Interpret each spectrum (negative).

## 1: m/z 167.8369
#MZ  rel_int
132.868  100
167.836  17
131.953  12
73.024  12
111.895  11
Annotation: Likely inorganic or metal-containing ion. RT = 398 s CE 77.

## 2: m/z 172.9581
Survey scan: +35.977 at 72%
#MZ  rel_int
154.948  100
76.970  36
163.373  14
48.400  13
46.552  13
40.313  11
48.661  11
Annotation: Composition C2H5O5S2-; not identified further. A better scan would help confirm this. RT = 225 s CE 77.
Assigned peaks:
- 76.970 CHO2S- (CH4O3S lost)
- 154.948 C2H3O4S2- (H2O lost)

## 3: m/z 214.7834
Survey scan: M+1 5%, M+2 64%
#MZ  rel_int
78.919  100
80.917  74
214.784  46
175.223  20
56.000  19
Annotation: Likely inorganic or metal-containing ion. RT = 366 s CE 77.

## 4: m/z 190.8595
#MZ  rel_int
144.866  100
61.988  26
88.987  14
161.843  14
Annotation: Likely inorganic or metal-containing ion. RT = 420 s CE 77.

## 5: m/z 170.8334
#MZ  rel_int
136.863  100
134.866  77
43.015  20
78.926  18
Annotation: Likely inorganic or metal-containing ion. The spectrum may be mixed. RT = 250 s CE 77.

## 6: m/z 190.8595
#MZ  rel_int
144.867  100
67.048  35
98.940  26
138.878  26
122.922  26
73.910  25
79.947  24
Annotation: Likely inorganic or metal-containing ion. RT = 181 s CE 77.

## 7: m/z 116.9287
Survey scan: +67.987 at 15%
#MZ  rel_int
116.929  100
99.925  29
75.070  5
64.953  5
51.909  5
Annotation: Likely inorganic or metal-containing ion. RT = 240 s CE 77.

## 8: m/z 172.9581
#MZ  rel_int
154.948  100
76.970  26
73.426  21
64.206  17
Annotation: Tentative composition C2H5O5S2-. A better scan would help confirm this. The spectrum may be mixed. RT = 274 s CE 77.
Assigned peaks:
- 76.970 CHO2S- (CH4O3S lost)
- 154.948 C2H3O4S2- (H2O lost)

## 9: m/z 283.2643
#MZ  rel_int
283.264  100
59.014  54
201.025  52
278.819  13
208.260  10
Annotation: Composition C18H35O2-; not identified further. The spectrum may be mixed. RT = 441 s CE 77.

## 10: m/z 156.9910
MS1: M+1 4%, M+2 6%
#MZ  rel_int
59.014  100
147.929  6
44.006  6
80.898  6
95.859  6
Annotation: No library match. Formula: undetermined. Precursor loses H3PO4 to 59.014. RT = 388 s CE 77.

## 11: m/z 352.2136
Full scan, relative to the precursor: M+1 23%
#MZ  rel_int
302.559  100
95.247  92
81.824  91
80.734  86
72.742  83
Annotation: Tentative composition C19H30NO5-. A better scan would help confirm this. Much of the strong signal is not assigned to this ion. RT = 180 s CE 77.

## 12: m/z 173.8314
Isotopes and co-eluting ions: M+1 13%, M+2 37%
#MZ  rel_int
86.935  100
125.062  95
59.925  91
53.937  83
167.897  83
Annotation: Likely inorganic or metal-containing ion. RT = 342 s CE 77.

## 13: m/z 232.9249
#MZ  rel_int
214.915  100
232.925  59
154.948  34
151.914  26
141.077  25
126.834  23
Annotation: Likely inorganic or metal-containing ion. RT = 227 s CE 77.

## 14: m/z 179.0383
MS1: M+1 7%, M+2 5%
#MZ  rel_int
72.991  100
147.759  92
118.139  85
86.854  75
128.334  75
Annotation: Tentative composition C6H11O4S-. Another ion of the same compound would help confirm this. Much of the strong signal is not assigned to this ion. RT = 167 s CE 77.

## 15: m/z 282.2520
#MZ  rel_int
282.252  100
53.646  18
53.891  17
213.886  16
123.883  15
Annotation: Tentative composition C18H33O2-. What was isolated is the M+1 isotope of that ion. RT = 353 s CE 77.

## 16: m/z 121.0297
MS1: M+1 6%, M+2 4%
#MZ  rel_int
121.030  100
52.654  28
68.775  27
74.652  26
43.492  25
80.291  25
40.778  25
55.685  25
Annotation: Tentative composition C7H5O2-. Possibly formed in the source. RT = 406 s CE 77.

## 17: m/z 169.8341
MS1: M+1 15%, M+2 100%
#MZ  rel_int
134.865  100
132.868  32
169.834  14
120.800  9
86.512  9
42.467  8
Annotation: Likely inorganic or metal-containing ion. A better scan would help confirm this. RT = 395 s CE 77.

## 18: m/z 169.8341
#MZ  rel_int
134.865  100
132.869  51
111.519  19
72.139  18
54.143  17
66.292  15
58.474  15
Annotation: Likely inorganic or metal-containing ion. A better scan would help confirm this. RT = 276 s CE 77.

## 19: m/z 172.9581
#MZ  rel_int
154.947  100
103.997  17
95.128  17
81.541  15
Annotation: Tentative composition C2H5O5S2-. A better scan would help confirm this. The spectrum may be mixed. RT = 195 s CE 77.
Assigned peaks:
- 154.947 C2H3O4S2- (H2O lost)

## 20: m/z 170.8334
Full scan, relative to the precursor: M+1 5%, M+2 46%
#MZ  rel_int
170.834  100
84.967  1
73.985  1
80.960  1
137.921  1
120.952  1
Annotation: Likely inorganic or metal-containing ion. RT = 382 s CE 77.

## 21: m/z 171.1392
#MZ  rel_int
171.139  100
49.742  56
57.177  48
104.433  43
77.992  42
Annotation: Composition C10H19O2-; not identified further. A better scan would help confirm this. The spectrum may be mixed. RT = 275 s CE 77.

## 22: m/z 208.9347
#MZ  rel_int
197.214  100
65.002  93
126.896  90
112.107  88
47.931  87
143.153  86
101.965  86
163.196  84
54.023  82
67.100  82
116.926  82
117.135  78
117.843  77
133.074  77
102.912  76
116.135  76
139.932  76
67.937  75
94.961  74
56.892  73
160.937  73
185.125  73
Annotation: Tentative composition C2H6ClO5S2-. Another ion of the same compound would help confirm this. Much of the strong signal is not assigned to this ion. RT = 262 s CE 77.

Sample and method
Acquired on: Thermo Orbitrap Exploris 240
Run type: blank
Run details: material: Bacterial cells
Project: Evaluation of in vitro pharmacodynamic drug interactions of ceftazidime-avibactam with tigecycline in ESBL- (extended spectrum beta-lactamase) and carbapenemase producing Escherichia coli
